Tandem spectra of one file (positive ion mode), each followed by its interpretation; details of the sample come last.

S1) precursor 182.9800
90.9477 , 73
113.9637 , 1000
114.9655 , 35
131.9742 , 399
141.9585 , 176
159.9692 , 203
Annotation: Likely inorganic or metal-containing ion. (p = 0.80). Eluted at 32 s.

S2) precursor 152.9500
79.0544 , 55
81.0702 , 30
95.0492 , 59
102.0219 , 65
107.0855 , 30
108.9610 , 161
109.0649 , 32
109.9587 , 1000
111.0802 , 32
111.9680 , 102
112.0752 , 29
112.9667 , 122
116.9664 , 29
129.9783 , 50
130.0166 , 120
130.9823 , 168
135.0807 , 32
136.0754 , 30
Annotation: Precursor loses CO2 to 108.9610. Eluted at 38 s.

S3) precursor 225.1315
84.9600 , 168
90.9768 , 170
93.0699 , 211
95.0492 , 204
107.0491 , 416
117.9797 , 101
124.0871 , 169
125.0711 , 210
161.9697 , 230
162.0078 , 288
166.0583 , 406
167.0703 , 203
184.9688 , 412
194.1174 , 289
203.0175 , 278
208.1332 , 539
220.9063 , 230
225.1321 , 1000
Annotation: Best ion formula, uncertain: C12H18NO3+. What was isolated is the M+1 isotope of that ion. Eluted at 38 s.

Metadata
Acquired on: Q Exactive
Study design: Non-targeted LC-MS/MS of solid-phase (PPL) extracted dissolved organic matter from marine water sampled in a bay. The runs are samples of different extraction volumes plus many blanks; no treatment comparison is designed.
Sample metadata: method: positive mode; run type: blank
Title: Marine DOM Hawaii K-Bay Survey
